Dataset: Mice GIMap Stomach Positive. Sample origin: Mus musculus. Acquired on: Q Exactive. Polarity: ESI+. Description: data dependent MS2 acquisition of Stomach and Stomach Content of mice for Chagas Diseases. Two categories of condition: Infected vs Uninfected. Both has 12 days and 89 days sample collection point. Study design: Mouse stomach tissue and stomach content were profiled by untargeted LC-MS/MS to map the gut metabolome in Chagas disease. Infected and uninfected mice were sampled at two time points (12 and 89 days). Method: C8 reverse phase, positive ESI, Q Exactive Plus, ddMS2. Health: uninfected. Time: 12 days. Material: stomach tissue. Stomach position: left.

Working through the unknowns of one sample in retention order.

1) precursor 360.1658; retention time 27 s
360.165	16	C17H22N5O4+ precursor
285.134	16	C15H17N4O2+ (loss of C2H5NO2)
257.139	10	C14H17N4O+ (loss of C3H5NO3)
223.107	4
212.118	6	C13H14N3+ (loss of C4H8N2O4)
195.088	2
185.164	2
138.066	3
130.065	2
120.081	10	C8H10N+
110.071	100	C5H8N3+
93.045	6	C5H5N2+
86.096	9	C5H12N+
84.081	4
84.044	2
83.060	12	C4H7N2+
72.081	6	C4H10N+
70.065	5	C4H8N+
What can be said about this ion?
Likely NC(Cc1cnc[nH]1)C(=O)NC(Cc1ccccc1)C(=O)NCC(=O)O or a close isomer (C17H21N5O4, [M+H]+). Class: Polypeptides. Confidence 0.77.
Ranked candidates for C17H21N5O4 [M+H]+: NC(Cc1cnc[nH]1)C(=O)NC(Cc1ccccc1)C(=O)NCC(=O)O (0.77) | none of these (0.23)

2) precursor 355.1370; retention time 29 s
355.138	37	C13H24KN4O5+ precursor
242.074	13
240.134	7	C11H18N3O3+ (loss of C2H6KNO2)
213.123	15	C10H17N2O3+ (loss of C3H7KN2O2)
187.107	9	C8H15N2O3+ (loss of C5H9KN2O2)
169.097	10	C8H13N2O2+ (loss of C5H11KN2O3)
141.102	15	C7H13N2O+
136.076	7	C8H10NO+
130.086	8	C6H12NO2+
129.102	11	C6H13N2O+
120.080	6	C8H10N+
116.070	13	C5H10NO2+
110.071	41	C5H8N3+
86.096	14	C5H12N+
84.081	22	C5H10N+
84.044	8	C4H6NO+
72.081	7	C4H10N+
70.065	100	C4H8N+
Which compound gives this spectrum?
Best ion formula, uncertain: C13H24KN4O5+. Another ion of the same compound would help confirm this. Confidence 0.62.

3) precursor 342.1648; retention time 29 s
342.164	15	C15H24N3O6+ precursor
324.147	3
245.113	1
227.102	42	C10H15N2O4+ (loss of C5H9NO2)
199.107	19	C9H15N2O3+ (loss of C6H9NO3)
159.091	1
156.076	3
129.102	2
116.070	16	C5H10NO2+
110.071	31	C5H8N3+
102.055	2
93.045	2
86.096	2
84.081	3
84.044	5	C4H6NO+
83.060	3
72.081	2
70.065	100	C4H8N+
Annotation?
Likely Pro-Glu-Pro, O=C(O)CCC(NC(=O)C1CCCN1)C(=O)N1CCCC1C(=O)O or a close isomer (C15H23N3O6, [M+H]+). Confidence 0.73.
Ranked candidates for C15H23N3O6 [M+H]+: Pro-Glu-Pro, O=C(O)CCC(NC(=O)C1CCCN1)C(=O)N1CCCC1C(=O)O (0.73) | none of these (0.27)

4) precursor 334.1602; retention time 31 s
217.081	15	C8H13N2O5+ (loss of C5H11NO2)
215.139	19	C10H19N2O3+ (loss of C3H5NO4)
201.123	39	C9H17N2O3+ (loss of C4H7NO4)
189.087	10	C7H13N2O4+ (loss of C6H11NO3)
187.144	38	C9H19N2O2+ (loss of C4H5NO5)
173.128	49	C8H17N2O2+ (loss of C5H7NO5)
159.091	14	C10H11N2+ (loss of C3H13NO7)
110.071	14	C5H8N3+
101.071	9	C4H9N2O+
87.055	10	C3H7N2O+
86.096	100	C5H12N+
84.081	17	C5H10N+
84.044	26	C4H6NO+
74.060	23	C3H8NO+
72.081	31	C4H10N+
70.065	34	C4H8N+
60.045	25	C2H6NO+
56.050	10	C3H6N+
What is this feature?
Ion C13H24N3O7+, likely [M+H]+ of C13H23N3O7; structure open. Class: Polypeptides. Confidence 0.95.
Ranked candidates for C13H23N3O7 [M+H]+: Ser-Leu-Asp, CC(C)CC(NC(=O)C(N)CO)C(=O)NC(CC(=O)O)C(=O)O (0.11) | Ser-Ile-Asp, CCC(C)C(NC(=O)C(N)CO)C(=O)NC(CC(=O)O)C(=O)O (0.03) | none of these (0.86)

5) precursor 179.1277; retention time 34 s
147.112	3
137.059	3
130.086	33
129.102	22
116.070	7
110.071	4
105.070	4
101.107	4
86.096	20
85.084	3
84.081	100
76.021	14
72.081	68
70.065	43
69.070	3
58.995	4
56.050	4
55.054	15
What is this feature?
Small ions: 86.096 C5H12N+, 84.081 C5H10N+, 72.081 C4H10N+, 70.065 C4H8N+. Commonly read as 86.096 (leucine or isoleucine immonium), 84.081 (lysine or pipecolate immonium), 70.065 (proline immonium), though other structures fit. No formula scored well. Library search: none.

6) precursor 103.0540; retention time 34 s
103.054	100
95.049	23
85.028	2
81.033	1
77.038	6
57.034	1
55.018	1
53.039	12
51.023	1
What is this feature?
Composition C8H7+; not identified further.

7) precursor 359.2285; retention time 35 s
261.126	36
260.160	8	C11H22N3O4+ (loss of C5H9NO)
215.139	12	C10H19N2O3+ (loss of C6H12N2O2)
213.159	13	C11H21N2O2+ (loss of C5H10N2O3)
201.123	23	C9H17N2O3+ (loss of C7H14N2O2)
185.165	26	C10H21N2O+ (loss of C6H10N2O4)
147.076	99	C5H11N2O3+
130.086	7	C6H12NO2+
130.050	61	C5H8NO3+
129.102	22	C6H13N2O+
116.070	7	C5H10NO2+
101.071	8	C4H9N2O+
88.021	7
86.096	100	C5H12N+
84.081	33	C5H10N+
84.044	39	C4H6NO+
72.081	78	C4H10N+
70.065	91	C4H8N+
Which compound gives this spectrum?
Ion C16H31N4O5+, likely [M+H]+ of C16H30N4O5; structure open. Class: Polypeptides. Confidence 0.95.
Ranked candidates for C16H30N4O5 [M+H]+: Val-Leu-Gln, CC(C)CC(NC(=O)C(N)C(C)C)C(=O)NC(CCC(N)=O)C(=O)O (0.21) | Val-Ile-Gln, CCC(C)C(NC(=O)C(N)C(C)C)C(=O)NC(CCC(N)=O)C(=O)O (0.12) | none of these (0.67)

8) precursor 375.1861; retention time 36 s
244.092	10	C9H14N3O5+ (loss of C6H13NO2)
216.098	8	C8H14N3O4+ (loss of C7H13NO3)
201.123	11	C9H17N2O3+ (loss of C6H10N2O4)
200.139	15	C9H18N3O2+ (loss of C6H9NO5)
187.071	8	C7H11N2O4+ (loss of C8H16N2O3)
183.113	8	C9H15N2O2+ (loss of C6H12N2O5)
171.112	10	C8H15N2O2+
147.112	7	C6H15N2O2+
143.118	22	C7H15N2O+
130.086	8	C6H12NO2+
129.102	29	C6H13N2O+
102.055	17	C4H8NO2+
87.055	12	C3H7N2O+
86.096	100	C5H12N+
84.081	45	C5H10N+
84.044	34	C4H6NO+
72.081	68	C4H10N+
70.065	29	C4H8N+
Annotation?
[M+H]+ of C15H26N4O7; a weak lead is Asn-Glu-Ile, CCC(C)C(NC(=O)C(CCC(=O)O)NC(=O)C(N)CC(N)=O)C(=O)O or something close to it. Confidence 0.51.

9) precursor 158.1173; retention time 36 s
158.117	44	C8H16NO2+ precursor
143.073	12
140.070	8
125.002	9
116.070	8	C5H10NO2+ (loss of C3H6)
112.112	100	C7H14N+ (loss of CH2O2)
112.076	25	C6H10NO+ (loss of C2H6O)
112.021	7
106.992	9
102.055	19	C4H8NO2+ (loss of C4H8)
98.060	8	C5H8NO+ (loss of C3H8O)
87.100	22
86.096	35	C5H12N+ (loss of C3H4O2)
84.081	14	C5H10N+ (loss of C3H6O2)
84.044	14	C4H6NO+ (loss of C4H10O)
70.065	29	C4H8N+ (loss of C4H8O2)
69.070	17	C5H9+ (loss of C3H7NO2)
56.050	38	C3H6N+ (loss of C5H10O2)
Best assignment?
Ion C8H16NO2+, likely [M+H]+ of C8H15NO2; structure open. Confidence 0.84.
Ranked candidates for C8H15NO2 [M+H]+: 2-(ethenylamino)-4-methylpentanoic acid, C=CNC(CC(C)C)C(=O)O (0.12) | 2-methyl-4-(2-methylpropyl)-1,3-oxazolidin-5-one, CC(C)CC1NC(C)OC1=O (0.04) | none of these (0.84)

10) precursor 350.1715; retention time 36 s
217.134	11
201.123	15	C9H17N2O3+ (loss of C8H7NO2)
173.128	20	C8H17N2O2+ (loss of C9H7NO3)
136.076	10	C8H10NO+
133.061	7	C4H9N2O3+
120.081	11	C8H10N+
116.070	9	C5H10NO2+
110.071	10	C5H8N3+
104.053	25
102.055	7	C4H8NO2+
86.096	26	C5H12N+
84.081	9	C5H10N+
84.044	17	C4H6NO+
74.060	7	C3H8NO+
72.081	31	C4H10N+
70.065	100	C4H8N+
61.011	9
56.050	21	C3H6N+
Annotation?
[M+H]+ of C17H23N3O5; a weak lead is Pro-Tyr-Ala, CC(NC(=O)C(Cc1ccc(O)cc1)NC(=O)C1CCCN1)C(=O)O or something close to it. A better scan would help confirm this. Confidence 0.51.
Ranked candidates for C17H23N3O5 [M+H]+: Pro-Tyr-Ala, CC(NC(=O)C(Cc1ccc(O)cc1)NC(=O)C1CCCN1)C(=O)O (0.51) | none of these (0.49)

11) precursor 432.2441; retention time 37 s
432.239	12
229.118	16	C10H17N2O4+
186.087	21	C7H12N3O3+
158.092	15	C6H12N3O2+
147.076	21	C5H11N2O3+
141.066	12	C6H9N2O2+
130.050	20	C5H8NO3+
129.102	25	C6H13N2O+
110.071	43	C5H8N3+
102.055	21	C4H8NO2+
101.071	14	C4H9N2O+
86.096	100	C5H12N+
84.081	37	C5H10N+
84.044	53	C4H6NO+
83.060	20	C4H7N2+
74.060	19	C3H8NO+
72.081	59	C4H10N+
70.065	44	C4H8N+
Identity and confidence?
Best ion formula, uncertain: C18H34N5O7+. Confidence 0.69.

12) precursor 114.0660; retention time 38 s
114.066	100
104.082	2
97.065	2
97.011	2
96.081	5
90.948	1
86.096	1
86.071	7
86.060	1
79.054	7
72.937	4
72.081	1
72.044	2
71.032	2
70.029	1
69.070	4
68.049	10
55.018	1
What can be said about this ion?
Composition C4H8N3O+; not identified further.

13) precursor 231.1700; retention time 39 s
231.170	10	C11H23N2O3+ precursor
185.165	3
132.102	3
118.086	2
86.096	100	C5H12N+ (loss of C6H11NO3)
84.081	1
72.081	43	C4H10N+ (loss of C7H13NO3)
69.070	6	C5H9+ (loss of C6H14N2O3)
55.054	4	C4H7+ (loss of C7H16N2O3)
What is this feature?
[M+H]+ of C11H22N2O3; a weak lead is H-Ile-Val-OH, CCC(C)C(N)C(=O)NC(C(=O)O)C(C)C or something close to it. Confidence 0.52.
Ranked candidates for C11H22N2O3 [M+H]+: H-Ile-Val-OH, CCC(C)C(N)C(=O)NC(C(=O)O)C(C)C (0.52) | Leucylvaline, CC(C)CC(N)C(=O)NC(C(=O)O)C(C)C (0.06) | none of these (0.42)

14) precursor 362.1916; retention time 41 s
243.133	31	C11H19N2O4+ (loss of C4H9NO3)
231.097	17	C9H15N2O5+ (loss of C6H13NO2)
215.139	26	C10H19N2O3+ (loss of C5H9NO4)
213.087	7	C9H13N2O4+ (loss of C6H15NO3)
203.102	6	C8H15N2O4+ (loss of C7H13NO3)
156.076	7	C6H10N3O2+
140.070	7	C7H10NO2+
136.062	40
120.065	15	C4H10NO3+
110.071	10	C5H8N3+
102.055	16	C4H8NO2+
86.096	100	C5H12N+
84.081	17	C5H10N+
84.044	22	C4H6NO+
74.060	12	C3H8NO+
72.081	7	C4H10N+
70.065	15	C4H8N+
69.070	6	C5H9+
What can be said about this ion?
[M+H]+ of C15H27N3O7; a weak lead is Ile-Glu-Thr, CCC(C)C(N)C(=O)NC(CCC(=O)O)C(=O)NC(C(=O)O)C(C)O or something close to it. Class: Polypeptides. Confidence 0.52.
Ranked candidates for C15H27N3O7 [M+H]+: Ile-Glu-Thr, CCC(C)C(N)C(=O)NC(CCC(=O)O)C(=O)NC(C(=O)O)C(C)O (0.42) | Leu-Glu-Thr, CC(C)CC(N)C(=O)NC(CCC(=O)O)C(=O)NC(C(=O)O)C(C)O (0.07) | none of these (0.51)

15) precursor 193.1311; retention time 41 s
193.135	13
175.119	10	C9H16N2Na+ (loss of H2O)
164.984	49
148.989	8
136.076	13
130.086	11
116.963	13
116.070	15
112.087	10
110.071	9
107.960	22
91.054	11	C7H7+ (loss of C2H11N2NaO)
86.096	24	C5H12N+ (loss of C4H6NNaO)
84.081	8	C5H10N+ (loss of C4H8NNaO)
72.937	10
72.081	23	C4H10N+ (loss of C5H8NNaO)
70.065	100	C4H8N+ (loss of C5H10NNaO)
60.045	11	C2H6NO+ (loss of C7H12NNa)
Best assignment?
Ion C9H18N2NaO+, likely [M+Na]+ of C9H18N2O; structure open. Another ion of the same compound would help confirm this. Confidence 0.72.

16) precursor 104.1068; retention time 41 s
104.107	100	C5H14NO+ precursor
87.044	4
86.060	4
76.026	1
74.060	1
69.033	1
68.049	1
61.011	8
60.081	27	C3H10N+ (loss of C2H4O)
59.073	1
58.065	15	C3H8N+ (loss of C2H6O)
58.029	1
56.050	4	C3H6N+ (loss of C2H8O)
Annotation?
Tentatively Choline, C[N+](C)(C)CCO (C5H14NO, [M]+). Class: Organonitrogen compounds. Confidence 0.69.
Ranked candidates for C5H14NO [M]+: Choline, C[N+](C)(C)CCO (0.69) | none of these (0.31)

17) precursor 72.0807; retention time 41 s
72.081	100	C4H10N+ precursor
57.057	26
56.050	5	C3H6N+ (loss of CH4)
55.054	100	C4H7+ (loss of NH3)
55.018	2
53.039	4
Annotation?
Composition C4H10N+; not identified further. Confidence 1.00.

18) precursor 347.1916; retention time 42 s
329.181	11	C14H25N4O5+ (loss of H2O)
216.097	18	C8H14N3O4+ (loss of C6H13NO2)
189.123	7	C8H17N2O3+ (loss of C6H10N2O3)
173.128	6	C8H17N2O2+ (loss of C6H10N2O4)
159.076	5	C6H11N2O3+ (loss of C8H16N2O3)
147.076	5	C5H11N2O3+
143.118	6	C7H15N2O+
132.102	6	C6H14NO2+
129.102	6	C6H13N2O+
110.071	6	C5H8N3+
105.066	11	C3H9N2O2+
86.096	100	C5H12N+
84.081	10	C5H10N+
84.044	13	C4H6NO+
74.060	12	C3H8NO+
72.081	22	C4H10N+
70.065	11	C4H8N+
60.045	25	C2H6NO+
What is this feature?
[M+H]+ of C14H26N4O6; a weak lead is Ser-Gln-Ile, CCC(C)C(NC(=O)C(CCC(N)=O)NC(=O)C(N)CO)C(=O)O or something close to it. Class: Carboxylic acids and derivatives. Confidence 0.52.
Ranked candidates for C14H26N4O6 [M+H]+: Ser-Gln-Ile, CCC(C)C(NC(=O)C(CCC(N)=O)NC(=O)C(N)CO)C(=O)O (0.13) | Ser-Gln-Leu, CC(C)CC(NC(=O)C(CCC(N)=O)NC(=O)C(N)CO)C(=O)O (0.10) | none of these (0.77)

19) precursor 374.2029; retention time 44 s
356.200	15
243.109	53	C9H15N4O4+ (loss of C6H13NO2)
226.082	25	C9H12N3O4+ (loss of C6H16N2O2)
209.055	15
132.102	19	C6H14NO2+
132.076	44	C4H10N3O2+
129.102	19	C6H13N2O+
115.050	21	C4H7N2O2+
101.071	16	C4H9N2O+
98.023	23	C4H4NO2+
87.055	61	C3H7N2O+
86.096	100	C5H12N+
84.081	45	C5H10N+
84.044	72	C4H6NO+
83.060	17	C4H7N2+
72.081	27	C4H10N+
70.065	30	C4H8N+
70.029	14	C3H4NO+
Which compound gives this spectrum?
[M+H]+ of C15H27N5O6; a weak lead is Asn-Gln-Ile, CCC(C)C(NC(=O)C(CCC(N)=O)NC(=O)C(N)CC(N)=O)C(=O)O or something close to it. Class: Polypeptides. Confidence 0.51.
Ranked candidates for C15H27N5O6 [M+H]+: Asn-Gln-Ile, CCC(C)C(NC(=O)C(CCC(N)=O)NC(=O)C(N)CC(N)=O)C(=O)O (0.35) | Asn-Gln-Leu, CC(C)CC(NC(=O)C(CCC(N)=O)NC(=O)C(N)CC(N)=O)C(=O)O (0.06) | none of these (0.59)

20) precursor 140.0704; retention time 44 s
140.070	62	C7H10NO2+ precursor
122.071	5
122.060	19	C7H8NO+ (loss of H2O)
116.966	100
112.076	15	C6H10NO+ (loss of CO)
112.039	10	C5H6NO2+ (loss of C2H4)
111.969	8
98.955	13
98.060	8	C5H8NO+ (loss of C2H2O)
94.065	89	C6H8N+ (loss of CH2O2)
94.040	6
84.081	10	C5H10N+ (loss of C2O2)
84.044	5	C4H6NO+ (loss of C3H4O)
81.045	6
80.945	38
70.942	5
70.065	11	C4H8N+ (loss of C3H2O2)
67.054	7	C5H7+ (loss of C2H3NO2)
What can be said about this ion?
Composition C7H10NO2+; not identified further. Confidence 0.99.

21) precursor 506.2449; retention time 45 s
302.134	23	C12H20N3O6+
288.118	11	C11H18N3O6+
201.123	12	C9H17N2O3+
159.076	17	C6H11N2O3+
157.060	11	C6H9N2O3+
131.081	23	C5H11N2O2+
129.102	22	C6H13N2O+
110.071	11	C5H8N3+
102.055	24	C4H8NO2+
87.055	10	C3H7N2O+
86.096	85	C5H12N+
84.081	30	C5H10N+
84.044	41	C4H6NO+
74.060	21	C3H8NO+
72.081	100	C4H10N+
70.065	49	C4H8N+
60.045	19	C2H6NO+
56.050	15	C3H6N+
Annotation?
Best ion formula, uncertain: C20H36N5O10+. Confidence 0.65.

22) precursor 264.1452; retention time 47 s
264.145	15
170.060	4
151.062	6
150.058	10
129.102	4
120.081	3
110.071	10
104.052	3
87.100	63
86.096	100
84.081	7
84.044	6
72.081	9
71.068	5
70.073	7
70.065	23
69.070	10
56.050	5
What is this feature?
Best ion formula, uncertain: C11H23N2O3S+. The selected precursor is its M+1 isotope peak. Confidence 0.62.

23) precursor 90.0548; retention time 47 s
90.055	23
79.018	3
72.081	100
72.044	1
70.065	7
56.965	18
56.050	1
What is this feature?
Composition C3H8NO2+; not identified further. Much of the strong signal is not assigned to this ion.

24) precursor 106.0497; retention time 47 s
106.050	5	C3H8NO3+ precursor
89.042	2
88.039	15	C3H6NO2+ (loss of H2O)
79.054	3
70.029	2
60.045	100	C2H6NO+ (loss of CH2O2)
What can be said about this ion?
[M+H]+ of C3H7NO3, probably SERINE, NC(CO)C(=O)O. Class: Carboxylic acids and derivatives. Confidence 0.82.
Ranked candidates for C3H7NO3 [M+H]+: SERINE, NC(CO)C(=O)O (0.82) | none of these (0.18)

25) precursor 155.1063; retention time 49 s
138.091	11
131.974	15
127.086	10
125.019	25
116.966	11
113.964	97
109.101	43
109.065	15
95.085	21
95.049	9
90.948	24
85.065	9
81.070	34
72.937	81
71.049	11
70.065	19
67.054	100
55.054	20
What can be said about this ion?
Losses from the precursor: CH2O2 to 109.101, C2H6O to 109.065, C2H4O2 to 95.085. Small ions: 127.086 C6H11N2O+, 109.101 C8H13+, 109.065 C7H9O+, 95.085 C7H11+, 95.049 C6H7O+, 85.065 C5H9O+, 81.070 C6H9+, 71.049 C4H7O+, 67.054 C5H7+, 55.054 C4H7+. No formula scored well. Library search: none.
